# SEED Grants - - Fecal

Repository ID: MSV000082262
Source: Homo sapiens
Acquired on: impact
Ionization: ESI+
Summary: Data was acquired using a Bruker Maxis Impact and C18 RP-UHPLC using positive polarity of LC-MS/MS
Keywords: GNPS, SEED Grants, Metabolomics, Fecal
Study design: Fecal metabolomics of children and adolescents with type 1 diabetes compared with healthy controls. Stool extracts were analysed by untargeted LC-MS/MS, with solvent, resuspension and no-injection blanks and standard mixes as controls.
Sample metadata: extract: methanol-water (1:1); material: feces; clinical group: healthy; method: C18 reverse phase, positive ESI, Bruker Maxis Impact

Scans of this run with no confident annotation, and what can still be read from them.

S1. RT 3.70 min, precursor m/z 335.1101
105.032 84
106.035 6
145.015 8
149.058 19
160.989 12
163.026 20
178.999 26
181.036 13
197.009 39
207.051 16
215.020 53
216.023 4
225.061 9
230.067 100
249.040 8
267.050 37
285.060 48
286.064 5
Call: Likely metal adduct ion.

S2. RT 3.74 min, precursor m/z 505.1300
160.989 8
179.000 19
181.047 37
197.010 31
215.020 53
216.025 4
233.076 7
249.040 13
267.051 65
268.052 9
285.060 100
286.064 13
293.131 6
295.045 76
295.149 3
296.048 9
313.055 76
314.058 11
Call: Tentative formulas, best first: C19H25N2O14+ (score 0.41, explains 97%); C23H25N2O9S+ (score 0.12, explains 100%).

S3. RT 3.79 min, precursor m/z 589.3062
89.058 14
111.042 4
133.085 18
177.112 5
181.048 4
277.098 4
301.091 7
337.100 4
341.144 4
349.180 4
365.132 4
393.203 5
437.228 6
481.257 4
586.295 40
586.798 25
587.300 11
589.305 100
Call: Fragments with one fitting formula: 89.058 C4H9O2+. Often a marker: 89.058 (polyethylene glycol unit); isomers are possible.

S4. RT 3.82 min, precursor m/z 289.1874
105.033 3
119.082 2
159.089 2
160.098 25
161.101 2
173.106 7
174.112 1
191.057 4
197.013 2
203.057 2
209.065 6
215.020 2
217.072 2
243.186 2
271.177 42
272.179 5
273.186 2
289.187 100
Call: Tentative formulas, best first: C12H25N4O4+ (score 0.78, explains 55%). Top candidate: [M+H]+ of C12H24N4O4. If C12H25N4O4+: peaks explained: 271.177 C12H23N4O3+, 173.106 C11H13N2+, 160.098 C7H14NO3+, 105.033 C7H5O+. Precursor loses H2O to 271.177.

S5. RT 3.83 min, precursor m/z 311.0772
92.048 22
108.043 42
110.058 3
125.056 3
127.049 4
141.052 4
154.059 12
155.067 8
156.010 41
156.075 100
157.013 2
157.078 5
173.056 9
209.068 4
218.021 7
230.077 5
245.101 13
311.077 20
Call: Likely Sulfadimethoxine, COc1cc(NS(=O)(=O)c2ccc(N)cc2)nc(OC)n1 (C12H14N4O4S, [M+H]+). Likely class: Benzene and substituted derivatives.
Peaks: 173.056 = C6H9N2O4+; 156.075 = C6H10N3O2+ (piece *Nc1cc(OC)nc(OC)n1); 92.048 = C6H6N+ (piece *c1ccc(N)cc1)
Chance of each structure for C12H14N4O4S [M+H]+: 79% Sulfadimethoxine, COc1cc(NS(=O)(=O)c2ccc(N)cc2)nc(OC)n1; 9% sulphamoprine, COc1cc(OC)nc(NS(=O)(=O)c2ccc(N)cc2)n1; 5% Sulfadoxine, COc1ncnc(NS(=O)(=O)c2ccc(N)cc2)c1OC; 7% other

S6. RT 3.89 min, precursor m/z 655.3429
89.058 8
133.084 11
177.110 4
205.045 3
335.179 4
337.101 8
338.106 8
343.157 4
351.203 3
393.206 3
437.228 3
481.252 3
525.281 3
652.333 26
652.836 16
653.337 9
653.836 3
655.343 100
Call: Fragments with one fitting formula: 89.058 C4H9O2+. Often a marker: 89.058 (polyethylene glycol unit); isomers are possible.

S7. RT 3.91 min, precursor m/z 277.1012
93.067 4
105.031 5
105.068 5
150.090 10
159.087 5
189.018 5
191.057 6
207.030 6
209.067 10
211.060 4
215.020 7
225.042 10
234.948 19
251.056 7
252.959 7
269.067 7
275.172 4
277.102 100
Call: Likely siloxane background ion. A better scan would help confirm this.

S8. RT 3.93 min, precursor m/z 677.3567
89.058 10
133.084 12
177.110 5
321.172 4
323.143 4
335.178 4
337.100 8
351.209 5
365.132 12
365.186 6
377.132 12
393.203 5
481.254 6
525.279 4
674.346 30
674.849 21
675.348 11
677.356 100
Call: Fragments with one fitting formula: 89.058 C4H9O2+. Often a marker: 89.058 (polyethylene glycol unit); isomers are possible.
